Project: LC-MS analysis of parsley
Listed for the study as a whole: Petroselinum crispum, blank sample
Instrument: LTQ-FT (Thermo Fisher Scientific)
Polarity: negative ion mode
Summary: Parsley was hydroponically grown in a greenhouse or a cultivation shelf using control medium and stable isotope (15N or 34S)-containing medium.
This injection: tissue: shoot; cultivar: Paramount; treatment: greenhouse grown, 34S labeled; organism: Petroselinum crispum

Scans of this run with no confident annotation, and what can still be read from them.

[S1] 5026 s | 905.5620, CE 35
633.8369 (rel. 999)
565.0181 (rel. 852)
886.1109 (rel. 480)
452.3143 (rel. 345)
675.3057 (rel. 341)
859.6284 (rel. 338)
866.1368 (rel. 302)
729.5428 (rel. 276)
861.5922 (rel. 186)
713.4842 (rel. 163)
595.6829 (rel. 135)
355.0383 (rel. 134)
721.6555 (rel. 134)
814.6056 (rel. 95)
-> Tentative composition C42H87N2O14P2-. This ion alone may not settle the call. Some main peaks are unassigned, so the spectrum may be mixed.

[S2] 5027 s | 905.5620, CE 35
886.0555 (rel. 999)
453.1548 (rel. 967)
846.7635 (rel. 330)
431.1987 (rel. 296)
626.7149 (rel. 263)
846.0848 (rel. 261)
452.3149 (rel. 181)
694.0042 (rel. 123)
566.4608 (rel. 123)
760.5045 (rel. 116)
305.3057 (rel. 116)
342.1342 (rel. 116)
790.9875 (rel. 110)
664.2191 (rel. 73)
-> Tentative composition C42H87N2O14P2-. This ion alone may not settle the call. Some main peaks are unassigned, so the spectrum may be mixed.

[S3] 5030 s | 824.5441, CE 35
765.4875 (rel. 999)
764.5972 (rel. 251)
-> Tentative composition C45H79NO10P-.

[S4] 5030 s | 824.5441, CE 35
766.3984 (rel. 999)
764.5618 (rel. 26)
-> Tentative composition C45H79NO10P-. Some main peaks are unassigned, so the spectrum may be mixed.

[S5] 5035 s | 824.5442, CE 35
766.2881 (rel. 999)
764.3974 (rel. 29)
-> Tentative composition C45H79NO10P-. Some main peaks are unassigned, so the spectrum may be mixed.

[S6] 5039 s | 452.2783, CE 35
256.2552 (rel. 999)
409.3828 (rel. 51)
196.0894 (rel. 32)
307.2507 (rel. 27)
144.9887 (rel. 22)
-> Tentative composition C21H43NO7P-. A better scan would help confirm this.

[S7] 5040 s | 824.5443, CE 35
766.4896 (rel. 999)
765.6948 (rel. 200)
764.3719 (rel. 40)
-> Tentative composition C45H79NO10P-. Some main peaks are unassigned, so the spectrum may be mixed.

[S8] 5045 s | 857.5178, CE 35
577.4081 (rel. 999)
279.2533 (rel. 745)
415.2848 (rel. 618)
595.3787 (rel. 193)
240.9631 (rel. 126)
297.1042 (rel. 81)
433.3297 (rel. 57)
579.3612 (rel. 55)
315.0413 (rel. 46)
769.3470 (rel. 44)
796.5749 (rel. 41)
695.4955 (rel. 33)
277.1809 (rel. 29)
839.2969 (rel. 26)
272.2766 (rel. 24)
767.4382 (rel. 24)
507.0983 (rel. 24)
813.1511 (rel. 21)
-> Tentative composition C45H78O13P-.

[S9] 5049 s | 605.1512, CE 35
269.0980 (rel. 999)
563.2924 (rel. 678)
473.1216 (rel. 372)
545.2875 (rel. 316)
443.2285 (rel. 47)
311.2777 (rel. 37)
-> Tentative composition C28H29O15-. A better scan would help confirm this.

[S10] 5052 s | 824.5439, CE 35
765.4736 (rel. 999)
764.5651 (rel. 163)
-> Tentative composition C45H79NO10P-. A better scan would help confirm this. Confidence 0.83.
Peak assignments: 765.4736 C42H70O10P- (C3H9N lost)

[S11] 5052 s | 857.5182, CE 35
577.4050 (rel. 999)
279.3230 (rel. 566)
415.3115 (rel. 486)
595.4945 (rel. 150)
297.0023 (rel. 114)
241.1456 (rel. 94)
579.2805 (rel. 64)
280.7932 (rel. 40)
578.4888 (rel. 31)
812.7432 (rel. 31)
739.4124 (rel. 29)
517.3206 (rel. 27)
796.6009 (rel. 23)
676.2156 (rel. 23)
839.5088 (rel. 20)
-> Tentative composition C45H78O13P-. Confidence 0.54.
Peak assignments: 241.1456 C13H21O4-; 297.0023 C8H10O10P-; 577.4050 C34H58O5P-; 595.4945 C36H67O6-

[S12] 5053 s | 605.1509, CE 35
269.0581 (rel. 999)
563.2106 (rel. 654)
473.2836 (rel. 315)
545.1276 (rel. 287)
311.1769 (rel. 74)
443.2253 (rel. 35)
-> Tentative composition C28H29O15-. A better scan would help confirm this. Some main peaks are unassigned, so the spectrum may be mixed.

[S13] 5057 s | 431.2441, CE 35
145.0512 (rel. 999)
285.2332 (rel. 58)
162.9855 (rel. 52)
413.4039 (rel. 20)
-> Tentative composition C25H35O6-. Confidence 0.58.
Peak assignments: 145.0512 C6H9O4-

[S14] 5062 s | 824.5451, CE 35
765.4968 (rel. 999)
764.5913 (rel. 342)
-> Likely the lipid PC 36:5 (C44H78NO8P, [M+HCOO]-). Confidence 0.71.
Peak assignments: 765.4968 C42H72NO9P-•

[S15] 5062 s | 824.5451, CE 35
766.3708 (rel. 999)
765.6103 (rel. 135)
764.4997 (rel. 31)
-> Tentative composition C45H79NO10P-. Some main peaks are unassigned, so the spectrum may be mixed.

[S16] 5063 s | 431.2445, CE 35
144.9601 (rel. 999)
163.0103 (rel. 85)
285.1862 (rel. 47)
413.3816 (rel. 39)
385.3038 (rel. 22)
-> The ion is C25H35O6-. A better scan would help confirm this. Some main peaks are unassigned, so the spectrum may be mixed.

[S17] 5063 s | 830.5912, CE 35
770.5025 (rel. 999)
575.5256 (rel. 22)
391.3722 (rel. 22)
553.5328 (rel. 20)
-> Tentative composition C45H85NO10P-. Some main peaks are unassigned, so the spectrum may be mixed.

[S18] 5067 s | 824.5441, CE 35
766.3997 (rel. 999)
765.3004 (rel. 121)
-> Tentative composition C45H79NO10P-. Some main peaks are unassigned, so the spectrum may be mixed.

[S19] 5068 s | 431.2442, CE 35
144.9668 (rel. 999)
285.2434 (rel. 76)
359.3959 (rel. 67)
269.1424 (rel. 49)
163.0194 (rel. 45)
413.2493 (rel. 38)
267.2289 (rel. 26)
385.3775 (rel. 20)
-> The ion is C25H35O6-. A better scan would help confirm this. Some main peaks are unassigned, so the spectrum may be mixed.

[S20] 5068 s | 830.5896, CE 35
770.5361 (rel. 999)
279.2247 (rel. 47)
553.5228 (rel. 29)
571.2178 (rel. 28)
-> Ion C45H85NO10P-, likely [M+HCOO]- of C44H84NO8P; structure open. A better scan would help confirm this. Confidence 0.70.
Peak assignments: 770.5361 C42H77NO9P- (C3H8O lost)

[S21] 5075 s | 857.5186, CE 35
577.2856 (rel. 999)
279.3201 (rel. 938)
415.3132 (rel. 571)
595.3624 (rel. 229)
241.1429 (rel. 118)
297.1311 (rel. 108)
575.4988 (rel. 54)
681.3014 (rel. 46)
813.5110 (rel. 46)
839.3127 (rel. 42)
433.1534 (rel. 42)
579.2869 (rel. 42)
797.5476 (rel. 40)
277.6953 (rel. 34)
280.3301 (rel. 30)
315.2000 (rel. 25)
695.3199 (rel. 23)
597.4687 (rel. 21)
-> The ion is C45H78O13P-.

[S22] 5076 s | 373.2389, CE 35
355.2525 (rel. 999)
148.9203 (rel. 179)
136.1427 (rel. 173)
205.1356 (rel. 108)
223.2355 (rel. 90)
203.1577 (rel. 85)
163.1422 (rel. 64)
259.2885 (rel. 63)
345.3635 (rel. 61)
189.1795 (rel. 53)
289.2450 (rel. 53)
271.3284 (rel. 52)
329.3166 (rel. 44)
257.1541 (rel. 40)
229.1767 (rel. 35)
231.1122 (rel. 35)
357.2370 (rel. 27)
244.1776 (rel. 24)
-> Tentative composition C23H33O4-. A better scan would help confirm this. Some main peaks are unassigned, so the spectrum may be mixed.

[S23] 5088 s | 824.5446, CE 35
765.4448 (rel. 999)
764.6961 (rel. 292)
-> Tentative composition C45H79NO10P-. Some main peaks are unassigned, so the spectrum may be mixed.

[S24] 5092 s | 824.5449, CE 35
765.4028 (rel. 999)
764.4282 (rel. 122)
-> Tentative composition C45H79NO10P-. Some main peaks are unassigned, so the spectrum may be mixed.

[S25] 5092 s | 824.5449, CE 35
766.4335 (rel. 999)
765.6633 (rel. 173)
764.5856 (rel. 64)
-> Tentative composition C45H79NO10P-. Some main peaks are unassigned, so the spectrum may be mixed.
